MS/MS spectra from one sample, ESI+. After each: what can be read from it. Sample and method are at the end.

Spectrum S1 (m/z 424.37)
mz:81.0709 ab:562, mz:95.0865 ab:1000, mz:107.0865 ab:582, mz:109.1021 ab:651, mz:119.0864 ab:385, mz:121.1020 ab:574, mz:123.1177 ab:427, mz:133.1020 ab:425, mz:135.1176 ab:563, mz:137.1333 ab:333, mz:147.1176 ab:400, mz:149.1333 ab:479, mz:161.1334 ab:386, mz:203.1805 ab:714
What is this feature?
Low-mass fragments fit 137.1333 C10H17+, 119.0864 C9H11+, 109.1021 C8H13+, 107.0865 C8H11+, 95.0865 C7H11+, 81.0709 C6H9+. Retention time: 7.6 min.

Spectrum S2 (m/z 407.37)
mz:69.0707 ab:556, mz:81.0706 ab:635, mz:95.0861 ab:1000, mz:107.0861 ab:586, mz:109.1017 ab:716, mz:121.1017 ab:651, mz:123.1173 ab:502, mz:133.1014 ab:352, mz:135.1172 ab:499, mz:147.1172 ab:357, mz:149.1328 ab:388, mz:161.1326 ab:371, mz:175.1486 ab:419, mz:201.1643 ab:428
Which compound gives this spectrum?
Low-mass fragments fit 109.1017 C8H13+, 107.0861 C8H11+, 95.0861 C7H11+, 81.0706 C6H9+, 69.0707 C5H9+. Retention time: 7.6 min.

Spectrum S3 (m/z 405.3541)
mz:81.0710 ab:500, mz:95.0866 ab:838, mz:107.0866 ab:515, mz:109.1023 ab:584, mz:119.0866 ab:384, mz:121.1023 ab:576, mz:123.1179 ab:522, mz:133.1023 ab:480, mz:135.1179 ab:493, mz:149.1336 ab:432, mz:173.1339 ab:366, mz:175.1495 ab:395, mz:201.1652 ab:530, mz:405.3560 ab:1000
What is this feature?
Low-mass fragments fit 119.0866 C9H11+, 109.1023 C8H13+, 107.0866 C8H11+, 95.0866 C7H11+, 81.0710 C6H9+. Retention time: 7.7 min.

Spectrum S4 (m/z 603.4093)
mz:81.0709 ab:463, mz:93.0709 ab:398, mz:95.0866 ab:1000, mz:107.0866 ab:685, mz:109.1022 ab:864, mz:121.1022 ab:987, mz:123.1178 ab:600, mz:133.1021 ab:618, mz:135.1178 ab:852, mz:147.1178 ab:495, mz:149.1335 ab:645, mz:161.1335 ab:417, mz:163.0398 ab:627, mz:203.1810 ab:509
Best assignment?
Low-mass fragments fit 109.1022 C8H13+, 107.0866 C8H11+, 95.0866 C7H11+, 93.0709 C7H9+, 81.0709 C6H9+. Retention time: 7.6 min.

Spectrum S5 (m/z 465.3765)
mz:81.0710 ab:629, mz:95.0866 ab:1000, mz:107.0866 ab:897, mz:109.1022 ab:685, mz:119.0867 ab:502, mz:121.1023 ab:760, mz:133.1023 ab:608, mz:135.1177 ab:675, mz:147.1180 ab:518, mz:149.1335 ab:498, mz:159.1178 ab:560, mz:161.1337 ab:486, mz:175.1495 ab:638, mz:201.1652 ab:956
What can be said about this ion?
Low-mass fragments fit 119.0867 C9H11+, 109.1022 C8H13+, 107.0866 C8H11+, 95.0866 C7H11+, 81.0710 C6H9+. Retention time: 7.7 min.

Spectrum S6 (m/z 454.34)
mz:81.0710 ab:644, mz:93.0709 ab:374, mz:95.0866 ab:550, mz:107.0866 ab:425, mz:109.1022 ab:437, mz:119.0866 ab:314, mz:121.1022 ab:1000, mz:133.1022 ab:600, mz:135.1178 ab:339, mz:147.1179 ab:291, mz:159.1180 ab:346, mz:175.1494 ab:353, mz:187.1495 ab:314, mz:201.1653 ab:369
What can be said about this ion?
Ion formula C30H45O3+; adduct and structure open. What was isolated is the M+1 isotope of that ion. Retention time: 7.6 min.

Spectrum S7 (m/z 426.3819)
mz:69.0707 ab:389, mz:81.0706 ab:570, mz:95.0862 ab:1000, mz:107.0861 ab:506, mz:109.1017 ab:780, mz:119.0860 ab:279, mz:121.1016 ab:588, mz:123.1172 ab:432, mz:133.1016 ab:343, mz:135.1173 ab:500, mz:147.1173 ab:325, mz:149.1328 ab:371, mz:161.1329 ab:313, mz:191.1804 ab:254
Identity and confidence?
Low-mass fragments fit 119.0860 C9H11+, 109.1017 C8H13+, 107.0861 C8H11+, 95.0862 C7H11+, 81.0706 C6H9+, 69.0707 C5H9+. Retention time: 7.6 min.

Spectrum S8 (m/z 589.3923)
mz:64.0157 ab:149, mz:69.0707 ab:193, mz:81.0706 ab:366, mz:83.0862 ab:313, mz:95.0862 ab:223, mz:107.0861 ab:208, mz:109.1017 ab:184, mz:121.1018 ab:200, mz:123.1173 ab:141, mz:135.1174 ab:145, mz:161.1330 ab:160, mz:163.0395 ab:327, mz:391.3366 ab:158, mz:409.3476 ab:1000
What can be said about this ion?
Low-mass fragments fit 109.1017 C8H13+, 107.0861 C8H11+, 95.0862 C7H11+, 83.0862 C6H11+, 81.0706 C6H9+, 69.0707 C5H9+. Retention time: 7.6 min.

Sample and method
Sample origin: Euphorbiaceae
Acquired on: Q-Exactive Plus
Preparation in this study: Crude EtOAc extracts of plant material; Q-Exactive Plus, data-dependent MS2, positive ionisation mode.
Extract: ethyl acetate
Setting: New Caledonia
Method: Q-Exactive Plus, ddMS2, positive mode
Material: plant crude extract
Study: New Caledonian Euphorbiaceae part1
Keywords: euphorbiaceae, new-caledonia
